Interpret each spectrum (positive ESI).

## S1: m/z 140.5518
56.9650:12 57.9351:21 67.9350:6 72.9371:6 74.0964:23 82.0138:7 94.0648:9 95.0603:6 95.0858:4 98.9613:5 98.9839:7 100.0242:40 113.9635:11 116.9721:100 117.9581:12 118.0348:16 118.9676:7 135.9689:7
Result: No confident match or formula. Retention 584 s.

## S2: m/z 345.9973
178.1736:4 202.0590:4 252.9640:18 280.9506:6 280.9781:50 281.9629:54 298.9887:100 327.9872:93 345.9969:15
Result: Likely inorganic or metal-containing ion. Retention 585 s.

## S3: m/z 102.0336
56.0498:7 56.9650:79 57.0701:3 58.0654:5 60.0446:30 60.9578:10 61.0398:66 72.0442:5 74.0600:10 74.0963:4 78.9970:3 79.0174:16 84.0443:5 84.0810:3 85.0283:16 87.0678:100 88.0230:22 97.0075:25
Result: Ion formula C7H4N+; adduct and structure open. This ion alone may not settle the call. Much of the strong signal is not assigned to this ion. Retention 586 s.

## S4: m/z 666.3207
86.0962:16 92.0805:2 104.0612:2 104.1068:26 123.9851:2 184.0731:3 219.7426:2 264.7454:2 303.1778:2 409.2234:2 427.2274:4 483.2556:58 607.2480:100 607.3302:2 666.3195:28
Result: Precursor loses C3H9N to 607.2480. Small ions: 104.1068 C5H14NO+, 86.0962 C5H12N+. Possible markers: 104.1068 (choline). Retention 587 s.

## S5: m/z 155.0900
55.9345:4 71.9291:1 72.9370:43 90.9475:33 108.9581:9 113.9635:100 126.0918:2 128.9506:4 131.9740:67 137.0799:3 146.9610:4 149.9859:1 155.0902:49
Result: Likely inorganic or metal-containing ion. Retention 588 s.

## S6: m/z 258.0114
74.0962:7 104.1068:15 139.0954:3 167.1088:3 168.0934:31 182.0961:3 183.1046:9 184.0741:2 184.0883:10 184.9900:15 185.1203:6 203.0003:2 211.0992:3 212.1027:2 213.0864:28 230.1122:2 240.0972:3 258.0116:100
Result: Unknown. Retention 594 s.

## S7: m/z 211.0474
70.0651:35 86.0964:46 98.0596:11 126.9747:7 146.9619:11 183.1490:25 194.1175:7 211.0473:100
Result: Ion formula C10H8N2NaO2+; adduct and structure open. This ion alone may not settle the call. Retention 600 s.

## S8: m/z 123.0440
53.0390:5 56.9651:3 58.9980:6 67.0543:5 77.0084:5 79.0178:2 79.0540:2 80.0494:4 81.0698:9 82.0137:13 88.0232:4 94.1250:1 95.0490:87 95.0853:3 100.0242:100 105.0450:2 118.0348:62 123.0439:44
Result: Ion formula C7H7O2+; adduct and structure open. This scan alone may not settle the call. Retention 600 s.

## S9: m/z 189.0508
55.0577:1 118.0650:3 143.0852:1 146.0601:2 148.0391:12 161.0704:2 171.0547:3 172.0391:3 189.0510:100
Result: Unassigned. Retention 605 s.

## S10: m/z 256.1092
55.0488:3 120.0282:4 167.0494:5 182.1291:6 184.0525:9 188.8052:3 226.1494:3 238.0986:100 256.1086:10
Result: Tentatively Radafaxine, CC1NC(C)(C)COC1(O)c1cccc(Cl)c1 (C13H18ClNO2, [M+H]+). Retention 606 s.
Peak formulas, by exact mass: 256.1086 = precursor; 238.0986 = C13H17ClNO+ loss of H2O; 184.0525 = C9H11ClNO+ loss of C4H8O
Possible structures for C13H18ClNO2 [M+H]+ (probability): 57% Radafaxine, CC1NC(C)(C)COC1(O)c1cccc(Cl)c1; 28% hydroxybupropion, CC(NC(C)(C)CO)C(=O)c1cccc(Cl)c1; 15% not listed

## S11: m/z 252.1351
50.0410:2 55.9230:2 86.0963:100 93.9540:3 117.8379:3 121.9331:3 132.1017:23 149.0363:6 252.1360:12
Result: Small ions: 132.1017 C6H14NO2+, 86.0963 C5H12N+. Possible markers: 86.0963 (leucine or isoleucine immonium). Ranked ion formulas (unconfirmed): C10H23NO4P+ (69% of fragment height). Retention 610 s.

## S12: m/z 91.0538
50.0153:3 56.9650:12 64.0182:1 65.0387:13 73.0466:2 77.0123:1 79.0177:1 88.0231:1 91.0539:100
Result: Ion formula probably C7H7+. Retention 611 s.
Peak formulas, by exact mass: 91.0539 = precursor; 65.0387 = C5H5+ loss of C2H2; 50.0153 = C4H2+•

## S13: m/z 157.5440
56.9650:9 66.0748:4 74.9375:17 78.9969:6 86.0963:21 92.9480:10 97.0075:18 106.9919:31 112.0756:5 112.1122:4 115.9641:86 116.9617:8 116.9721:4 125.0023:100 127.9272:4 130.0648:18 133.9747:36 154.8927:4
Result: No annotation. Retention 612 s.

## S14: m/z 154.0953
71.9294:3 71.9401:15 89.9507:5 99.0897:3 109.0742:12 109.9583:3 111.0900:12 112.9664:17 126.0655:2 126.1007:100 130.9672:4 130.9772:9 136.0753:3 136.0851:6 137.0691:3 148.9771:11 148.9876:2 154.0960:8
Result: Precursor loses CO to 126.1007, HNCO to 111.0900, CH3NO to 109.0742. Retention 613 s.

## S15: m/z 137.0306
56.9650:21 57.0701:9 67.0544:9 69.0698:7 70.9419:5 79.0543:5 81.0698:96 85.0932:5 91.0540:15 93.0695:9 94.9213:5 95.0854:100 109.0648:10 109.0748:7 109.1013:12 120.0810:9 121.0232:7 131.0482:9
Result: Small ions: 91.0540 C7H7+. Retention 613 s.

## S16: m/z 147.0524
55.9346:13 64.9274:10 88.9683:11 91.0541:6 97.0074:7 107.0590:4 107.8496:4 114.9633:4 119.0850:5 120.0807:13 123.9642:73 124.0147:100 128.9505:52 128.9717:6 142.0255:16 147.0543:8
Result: Unassigned. Retention 613 s.

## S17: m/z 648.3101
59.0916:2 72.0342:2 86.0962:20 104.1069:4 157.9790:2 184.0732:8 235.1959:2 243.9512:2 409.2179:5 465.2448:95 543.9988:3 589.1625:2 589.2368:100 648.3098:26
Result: C28H52NNaO12P+; most likely C28H52NO12P as [M+Na]+. No structure assigned. Retention 628 s.
Peak formulas, by exact mass: 648.3098 = precursor; 589.2368 = C25H43NaO12P+ loss of C3H9N; 409.2179 = C20H34NaO7+; 104.1069 = C5H14NO+; 86.0962 = C5H12N+

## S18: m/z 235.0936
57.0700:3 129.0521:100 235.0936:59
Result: Ion formula probably C11H16NaO4+. This ion alone may not settle the call. Retention 637 s.
Peak formulas, by exact mass: 235.0936 = precursor; 129.0521 = C4H10NaO3+

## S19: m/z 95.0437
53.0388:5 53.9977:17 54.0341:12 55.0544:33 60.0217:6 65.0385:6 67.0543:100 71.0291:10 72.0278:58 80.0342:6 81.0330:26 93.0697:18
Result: Unassigned. Retention 655 s.

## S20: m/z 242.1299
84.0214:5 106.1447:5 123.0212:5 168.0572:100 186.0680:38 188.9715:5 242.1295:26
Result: Tentatively threo-Dihydrobupropion, CC(NC(C)(C)C)C(O)c1cccc(Cl)c1 (C13H20ClNO, [M+H]+). Likely class: Benzene and substituted derivatives. Retention 664 s.
Peak formulas, by exact mass: 242.1295 = precursor; 186.0680 = C9H13ClNO+ loss of C4H8; 168.0572 = C9H11ClN+ loss of C4H10O
Possible structures for C13H20ClNO [M+H]+ (probability): 62% threo-Dihydrobupropion, CC(NC(C)(C)C)C(O)c1cccc(Cl)c1; 4% CC(NC(C)(C)C)C(O)c1ccccc1Cl (in silico); 3% 2-(tert-butylamino)-1-(4-chlorophenyl)propan-1-ol, CC(NC(C)(C)C)C(O)c1ccc(Cl)cc1; 31% not listed

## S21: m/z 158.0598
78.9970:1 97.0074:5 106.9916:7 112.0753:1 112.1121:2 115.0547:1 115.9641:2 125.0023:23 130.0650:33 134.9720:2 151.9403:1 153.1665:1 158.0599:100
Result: Ion formula C10H8NO+; adduct and structure open. May be an in-source fragment. Retention 666 s.

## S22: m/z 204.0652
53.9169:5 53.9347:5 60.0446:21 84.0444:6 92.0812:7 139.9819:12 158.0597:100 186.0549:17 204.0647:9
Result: Tentatively Indole-3-pyrubate, O=C(O)C(=O)Cc1c[nH]c2ccccc12 (C11H9NO3, [M+H]+). Retention 667 s.
Peak formulas, by exact mass: 204.0647 = precursor; 186.0549 = C11H8NO2+ loss of H2O; 158.0597 = C10H8NO+ loss of CH2O2; 84.0444 = C4H6NO+
Possible structures for C11H9NO3 [M+H]+ (probability): 67% Indole-3-pyrubate, O=C(O)C(=O)Cc1c[nH]c2ccccc12; 3% 3-(1H-indol-2-yl)-2-oxopropanoic acid, O=C(O)C(=O)Cc1cc2ccccc2[nH]1; 30% not listed

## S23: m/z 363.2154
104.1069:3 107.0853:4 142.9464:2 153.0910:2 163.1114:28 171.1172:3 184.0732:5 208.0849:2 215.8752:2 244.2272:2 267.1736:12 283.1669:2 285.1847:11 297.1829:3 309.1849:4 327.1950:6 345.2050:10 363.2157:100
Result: C21H31O5+; most likely C21H30O5 as [M+H]+. No structure assigned. Likely class: Steroids and steroid derivatives. Retention 691 s.
Peak formulas, by exact mass: 363.2157 = precursor; 345.2050 = C21H29O4+ loss of H2O; 327.1950 = C21H27O3+ loss of 2 H2O; 309.1849 = C21H25O2+ loss of 3 H2O; 285.1847 = C19H25O2+ loss of C2H6O3; 267.1736 = C19H23O+ loss of C2H8O4; 184.0732 = C9H12O4+•; 171.1172 = C13H15+; 163.1114 = C11H15O+; 153.0910 = C9H13O2+; 107.0853 = C8H11+
Possible structures for C21H30O5 [M+H]+ (probability): 16% CC12CCC(=O)C=C1CCC1C2C(=O)CC2(C)C1CCC2(O)C(O)CO; 5% CC12CCC(=O)C=C1CCC1C2C(=O)CC2(C)C(C(O)CO)CCC12O; 4% CC(=O)C1C(O)C(O)C2C3CCC4=CC(=O)CCC4(C)C3C(O)CC12C; 4% CC(=O)C1(O)CCC2C3CC4OC45CC(=O)CCC5(C)C3C(O)CC21C; 71% not listed

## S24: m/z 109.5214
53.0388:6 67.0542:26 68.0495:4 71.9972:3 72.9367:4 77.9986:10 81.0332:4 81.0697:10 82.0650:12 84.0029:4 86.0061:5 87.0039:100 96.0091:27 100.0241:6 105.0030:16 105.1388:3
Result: Unknown. Retention 694 s.

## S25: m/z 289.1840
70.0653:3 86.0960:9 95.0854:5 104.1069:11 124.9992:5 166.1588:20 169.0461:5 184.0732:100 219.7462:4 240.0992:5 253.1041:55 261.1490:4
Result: Small ions: 104.1069 C5H14NO+, 86.0960 C5H12N+. Retention 699 s.

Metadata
Organism: Homo sapiens
Preparation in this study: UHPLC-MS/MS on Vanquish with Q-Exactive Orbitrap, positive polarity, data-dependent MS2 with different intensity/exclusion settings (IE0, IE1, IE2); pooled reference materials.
Material: serum
Method: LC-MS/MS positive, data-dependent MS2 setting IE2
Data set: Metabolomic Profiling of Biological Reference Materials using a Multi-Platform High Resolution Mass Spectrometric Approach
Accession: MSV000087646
